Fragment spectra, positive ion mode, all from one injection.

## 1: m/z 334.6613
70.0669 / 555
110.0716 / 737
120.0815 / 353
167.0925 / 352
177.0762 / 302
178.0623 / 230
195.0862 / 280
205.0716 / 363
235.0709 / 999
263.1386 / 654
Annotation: By mass alone: 120.0815 C8H10N+, 110.0716 C5H8N3+. Elutes at 164 s.

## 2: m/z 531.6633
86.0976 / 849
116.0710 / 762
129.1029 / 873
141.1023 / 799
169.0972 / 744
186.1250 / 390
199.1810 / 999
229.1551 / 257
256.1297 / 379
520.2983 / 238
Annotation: By mass alone: 141.1023 C7H13N2O+, 129.1029 C6H13N2O+, 116.0710 C5H10NO2+. Elutes at 232 s.

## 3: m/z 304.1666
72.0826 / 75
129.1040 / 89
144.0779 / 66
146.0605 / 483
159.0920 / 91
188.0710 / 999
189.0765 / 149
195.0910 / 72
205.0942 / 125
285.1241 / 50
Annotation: Tentatively tryptophylvaline, CC(C)C(NC(=O)C(N)Cc1c[nH]c2ccccc12)C(=O)O or a related isomer (C16H21N3O3, [M+H]+). Class: Carboxylic acids and derivatives. A better scan would help confirm this. Elutes at 167 s.
Possible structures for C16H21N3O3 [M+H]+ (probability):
  tryptophylvaline, CC(C)C(NC(=O)C(N)Cc1c[nH]c2ccccc12)C(=O)O 0.62
  other 0.38
Peaks:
  m/z 188.0710 C11H10NO2+ (C5H12N2O lost)
  m/z 159.0920 C10H11N2+ (C6H11NO3 lost)
  m/z 146.0605 C9H8NO+ (C7H14N2O2 lost)
  m/z 144.0779 C5H10N3O2+ (C11H12O lost)

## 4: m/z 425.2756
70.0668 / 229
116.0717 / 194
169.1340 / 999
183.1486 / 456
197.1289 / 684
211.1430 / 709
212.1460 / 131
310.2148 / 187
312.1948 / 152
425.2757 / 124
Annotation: C21H37N4O5+; most likely C21H36N4O5 as [M+H]+. No structure assigned. A better scan would help confirm this. Elutes at 216 s.
Possible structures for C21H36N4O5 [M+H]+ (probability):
  CC(C)CC(N)C(=O)N1CCCC1C(=O)NC(C(=O)N1CCCC1C(=O)O)C(C)C (in silico) 0.10
  CCC(C)C(N)C(=O)N1CCCC1C(=O)NC(C(=O)N1CCCC1C(=O)O)C(C)C (in silico) 0.03
  other 0.87
Peaks:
  m/z 425.2757 C21H37N4O5+ (precursor)
  m/z 310.2148 C18H30O4+•
  m/z 197.1289 C10H17N2O2+
  m/z 169.1340 C9H17N2O+
  m/z 116.0717 C5H10NO2+

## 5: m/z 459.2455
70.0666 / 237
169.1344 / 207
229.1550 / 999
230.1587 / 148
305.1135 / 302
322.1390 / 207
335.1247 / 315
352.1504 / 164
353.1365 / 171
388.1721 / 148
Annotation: By mass alone: 169.1344 C9H17N2O+. Elutes at 195 s.

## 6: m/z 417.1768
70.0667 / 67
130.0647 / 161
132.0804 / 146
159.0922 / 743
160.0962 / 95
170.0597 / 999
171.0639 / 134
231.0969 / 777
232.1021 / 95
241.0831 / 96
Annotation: Likely NC(Cc1c[nH]c2ccccc12)C(=O)N1CCCC1C(=O)NC(CC(=O)O)C(=O)O or a close isomer (C20H24N4O6, [M+H]+). Class: Carboxylic acids and derivatives. Elutes at 186 s.
Possible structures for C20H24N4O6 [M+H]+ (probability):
  NC(Cc1c[nH]c2ccccc12)C(=O)N1CCCC1C(=O)NC(CC(=O)O)C(=O)O 0.73
  other 0.27
Peaks:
  m/z 241.0831 C10H13N2O5+ (C10H12N2O lost)
  m/z 170.0597 C11H8NO+
  m/z 159.0922 C10H11N2+
  m/z 132.0804 C9H10N+
  m/z 130.0647 C9H8N+

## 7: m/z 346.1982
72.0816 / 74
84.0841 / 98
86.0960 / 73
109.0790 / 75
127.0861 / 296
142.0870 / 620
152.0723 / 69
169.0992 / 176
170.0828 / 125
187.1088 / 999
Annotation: C15H28N3O6+; most likely C15H27N3O6 as [M+H]+. No structure assigned. A better scan would help confirm this. Elutes at 169 s.
Peaks:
  m/z 187.1088 C8H15N2O3+ (C7H13NO3 lost)
  m/z 142.0870 C7H12NO2+
  m/z 127.0861 C6H11N2O+
  m/z 86.0960 C5H12N+
  m/z 72.0816 C4H10N+

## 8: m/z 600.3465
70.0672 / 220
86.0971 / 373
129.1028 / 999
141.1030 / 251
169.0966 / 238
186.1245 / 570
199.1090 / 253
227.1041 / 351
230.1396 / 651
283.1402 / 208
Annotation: By mass alone: 141.1030 C7H13N2O+, 129.1028 C6H13N2O+, 86.0971 C5H12N+. Elutes at 241 s.

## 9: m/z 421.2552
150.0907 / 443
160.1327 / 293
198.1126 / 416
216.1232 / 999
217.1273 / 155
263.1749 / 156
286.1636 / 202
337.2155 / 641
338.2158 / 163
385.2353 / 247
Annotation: Neutral losses: 2 H2O to 385.2353. Elutes at 234 s.

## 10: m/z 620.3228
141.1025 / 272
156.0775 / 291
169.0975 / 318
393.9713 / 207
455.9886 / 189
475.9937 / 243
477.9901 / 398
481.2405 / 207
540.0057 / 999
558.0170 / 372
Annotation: By mass alone: 169.0975 C8H13N2O2+, 156.0775 C6H10N3O2+, 141.1025 C7H13N2O+. Elutes at 206 s.

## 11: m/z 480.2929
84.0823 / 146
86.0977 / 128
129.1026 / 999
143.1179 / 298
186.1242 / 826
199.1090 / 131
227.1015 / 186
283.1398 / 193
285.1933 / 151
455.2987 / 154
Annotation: By mass alone: 143.1179 C7H15N2O+, 129.1026 C6H13N2O+. Elutes at 229 s.

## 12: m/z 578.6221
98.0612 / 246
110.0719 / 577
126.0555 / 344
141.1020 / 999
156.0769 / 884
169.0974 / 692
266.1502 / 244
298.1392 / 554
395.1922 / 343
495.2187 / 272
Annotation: By mass alone: 169.0974 C8H13N2O2+, 156.0769 C6H10N3O2+, 126.0555 C6H8NO2+, 110.0719 C5H8N3+. Elutes at 207 s.

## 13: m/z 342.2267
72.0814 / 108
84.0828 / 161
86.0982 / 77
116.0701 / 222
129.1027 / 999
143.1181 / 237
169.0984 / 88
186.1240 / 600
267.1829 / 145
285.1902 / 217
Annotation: By mass alone: 143.1181 C7H15N2O+, 129.1027 C6H13N2O+, 72.0814 C4H10N+. Elutes at 203 s.

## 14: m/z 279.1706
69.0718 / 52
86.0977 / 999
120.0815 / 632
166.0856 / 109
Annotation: Ion formula probably C15H23N2O3+. A better scan would help confirm this. Elutes at 198 s.

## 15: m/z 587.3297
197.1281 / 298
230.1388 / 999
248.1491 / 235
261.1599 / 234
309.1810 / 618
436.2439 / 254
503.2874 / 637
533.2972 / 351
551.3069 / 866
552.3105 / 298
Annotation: No annotation. Elutes at 218 s.

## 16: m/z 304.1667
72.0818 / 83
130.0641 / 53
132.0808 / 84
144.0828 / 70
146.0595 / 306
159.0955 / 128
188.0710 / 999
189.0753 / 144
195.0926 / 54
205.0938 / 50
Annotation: Tentatively tryptophylvaline, CC(C)C(NC(=O)C(N)Cc1c[nH]c2ccccc12)C(=O)O or a related isomer (C16H21N3O3, [M+H]+). A better scan would help confirm this. Elutes at 166 s.
Possible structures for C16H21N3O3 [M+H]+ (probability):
  tryptophylvaline, CC(C)C(NC(=O)C(N)Cc1c[nH]c2ccccc12)C(=O)O 0.62
  other 0.38
Peaks:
  m/z 195.0926 C13H11N2+ (C3H11NO3 lost)
  m/z 188.0710 C11H10NO2+ (C5H12N2O lost)
  m/z 146.0595 C9H8NO+ (C7H14N2O2 lost)
  m/z 132.0808 C9H10N+ (C7H12N2O3 lost)
  m/z 72.0818 C4H10N+

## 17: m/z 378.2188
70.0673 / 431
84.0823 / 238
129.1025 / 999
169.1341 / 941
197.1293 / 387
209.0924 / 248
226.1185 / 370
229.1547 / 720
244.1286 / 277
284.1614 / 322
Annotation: By mass alone: 169.1341 C9H17N2O+, 129.1025 C6H13N2O+. Elutes at 196 s.

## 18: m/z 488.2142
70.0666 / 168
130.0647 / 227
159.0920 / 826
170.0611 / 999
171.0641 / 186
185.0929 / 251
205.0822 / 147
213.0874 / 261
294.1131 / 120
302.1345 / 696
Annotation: By mass alone: 159.0920 C10H11N2+. Elutes at 205 s.

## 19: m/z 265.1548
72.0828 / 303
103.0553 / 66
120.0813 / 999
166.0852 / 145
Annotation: Likely Phenylalanylvaline, CC(C)C(NC(=O)C(N)Cc1ccccc1)C(=O)O or a close isomer (C14H20N2O3, [M+H]+). A better scan would help confirm this. Elutes at 128 s.
Possible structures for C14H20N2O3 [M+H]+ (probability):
  Phenylalanylvaline, CC(C)C(NC(=O)C(N)Cc1ccccc1)C(=O)O 0.74
  other 0.26
Peaks:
  m/z 120.0813 C8H10N+ (C6H11NO3 lost)
  m/z 103.0553 C8H7+ (C6H14N2O3 lost)

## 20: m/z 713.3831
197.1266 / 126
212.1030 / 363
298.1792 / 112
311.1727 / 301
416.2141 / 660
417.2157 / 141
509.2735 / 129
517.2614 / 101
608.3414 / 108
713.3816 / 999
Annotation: C31H53N8O11+; most likely C31H52N8O11 as [M+H]+. No structure assigned. Elutes at 192 s.
Possible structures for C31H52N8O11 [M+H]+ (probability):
  CC(C)C(N)C(=O)N1CCCC1C(=O)NC(C(=O)N1CCCC1C(=O)NC(CC(N)=O)C(=O)NC(C(=O)NC(CO)C(=O)O)C(C)C)C(C)O (in silico) 0.15
  other 0.85
Peaks:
  m/z 713.3816 C31H53N8O11+ (precursor)
  m/z 608.3414 C28H46N7O8+ (C3H7NO3 lost)
  m/z 517.2614 C21H37N6O9+ (C10H16N2O2 lost)
  m/z 212.1030 C9H14N3O3+

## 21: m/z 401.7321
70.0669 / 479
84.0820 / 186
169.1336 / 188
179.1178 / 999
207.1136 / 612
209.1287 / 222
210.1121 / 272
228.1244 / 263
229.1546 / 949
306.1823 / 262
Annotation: By mass alone: 169.1336 C9H17N2O+. Elutes at 187 s.

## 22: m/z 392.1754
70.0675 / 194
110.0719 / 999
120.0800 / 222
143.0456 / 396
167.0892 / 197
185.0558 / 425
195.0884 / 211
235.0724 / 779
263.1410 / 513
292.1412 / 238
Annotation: By mass alone: 143.0456 C5H7N2O3+, 110.0719 C5H8N3+. Elutes at 180 s.

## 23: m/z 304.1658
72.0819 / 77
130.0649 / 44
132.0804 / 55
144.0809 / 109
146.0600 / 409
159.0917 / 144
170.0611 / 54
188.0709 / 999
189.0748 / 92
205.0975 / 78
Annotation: Tentatively Val-trp, CC(C)C(N)C(=O)NC(Cc1c[nH]c2ccccc12)C(=O)O or a related isomer (C16H21N3O3, [M+H]+). Elutes at 175 s.
Possible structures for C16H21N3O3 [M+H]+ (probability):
  Val-trp, CC(C)C(N)C(=O)NC(Cc1c[nH]c2ccccc12)C(=O)O 0.63
  2-(2-aminopentanoylamino)-3-(1H-indol-3-yl)propanoic acid, CCCC(N)C(=O)NC(Cc1c[nH]c2ccccc12)C(=O)O 0.07
  tryptophylvaline, CC(C)C(NC(=O)C(N)Cc1c[nH]c2ccccc12)C(=O)O 0.04
  other 0.26
Peaks:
  m/z 205.0975 C11H13N2O2+ (C5H9NO lost)
  m/z 188.0709 C11H10NO2+ (C5H12N2O lost)
  m/z 170.0611 C11H8NO+ (C5H14N2O2 lost)
  m/z 159.0917 C10H11N2+ (C6H11NO3 lost)
  m/z 146.0600 C9H8NO+ (C7H14N2O2 lost)
  m/z 144.0809 C10H10N+ (C6H12N2O3 lost)
  m/z 132.0804 C9H10N+ (C7H12N2O3 lost)
  m/z 130.0649 C9H8N+ (C7H14N2O3 lost)
  m/z 72.0819 C4H10N+

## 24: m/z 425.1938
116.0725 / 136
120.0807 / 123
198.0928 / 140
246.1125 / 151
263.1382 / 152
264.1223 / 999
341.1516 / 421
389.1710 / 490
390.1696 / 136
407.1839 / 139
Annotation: C20H29N2O8+; most likely C20H28N2O8 as [M+H]+. No structure assigned. Elutes at 175 s.

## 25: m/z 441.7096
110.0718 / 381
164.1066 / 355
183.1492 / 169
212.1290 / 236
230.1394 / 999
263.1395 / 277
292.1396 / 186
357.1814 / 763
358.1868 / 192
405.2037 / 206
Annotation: By mass alone: 110.0718 C5H8N3+. Elutes at 194 s.

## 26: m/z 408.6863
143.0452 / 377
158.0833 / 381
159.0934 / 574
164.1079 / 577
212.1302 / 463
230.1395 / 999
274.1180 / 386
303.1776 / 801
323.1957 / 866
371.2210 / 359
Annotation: By mass alone: 164.1079 C10H14NO+, 143.0452 C5H7N2O3+. Elutes at 189 s.

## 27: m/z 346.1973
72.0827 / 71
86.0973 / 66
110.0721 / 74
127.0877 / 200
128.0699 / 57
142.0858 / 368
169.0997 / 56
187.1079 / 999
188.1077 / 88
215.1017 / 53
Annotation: Tentatively Asp-Val-Leu, CC(C)CC(NC(=O)C(NC(=O)C(N)CC(=O)O)C(C)C)C(=O)O or a related isomer (C15H27N3O6, [M+H]+). Elutes at 176 s.
Possible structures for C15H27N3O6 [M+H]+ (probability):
  Asp-Val-Leu, CC(C)CC(NC(=O)C(NC(=O)C(N)CC(=O)O)C(C)C)C(=O)O 0.18
  Asp-Val-Ile, CCC(C)C(NC(=O)C(NC(=O)C(N)CC(=O)O)C(C)C)C(=O)O 0.08
  other 0.74
Peaks:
  m/z 188.1077 C12H14NO+ (C3H14N2O5 lost)
  m/z 187.1079 C8H15N2O3+ (C7H13NO3 lost)
  m/z 142.0858 C7H12NO2+
  m/z 127.0877 C6H11N2O+
  m/z 110.0721 C5H8N3+
  m/z 86.0973 C5H12N+

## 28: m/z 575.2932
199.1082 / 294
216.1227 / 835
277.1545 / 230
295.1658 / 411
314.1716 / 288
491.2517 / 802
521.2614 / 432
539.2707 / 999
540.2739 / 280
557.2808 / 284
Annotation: Neutral losses: 3 H2O to 521.2614. Elutes at 166 s.

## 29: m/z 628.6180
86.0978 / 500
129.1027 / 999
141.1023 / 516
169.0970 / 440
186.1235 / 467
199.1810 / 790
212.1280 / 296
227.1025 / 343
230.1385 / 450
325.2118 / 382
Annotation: By mass alone: 141.1023 C7H13N2O+, 129.1027 C6H13N2O+. Elutes at 247 s.

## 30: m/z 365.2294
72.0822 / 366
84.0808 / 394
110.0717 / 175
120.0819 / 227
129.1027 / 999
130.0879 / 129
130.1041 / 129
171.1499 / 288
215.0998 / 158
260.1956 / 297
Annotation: By mass alone: 171.1499 C9H19N2O+, 129.1027 C6H13N2O+, 110.0717 C5H8N3+, 84.0808 C5H10N+. Elutes at 214 s.

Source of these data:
Source given for the study: food metagenome
Acquired on: maXis
Material: Elk
Extract: ethanol-water (19:1)
Method: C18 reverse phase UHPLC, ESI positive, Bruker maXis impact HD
Setting: solid material, frozen
Title: GFOP - Food - Beverage - Data set 1
Repository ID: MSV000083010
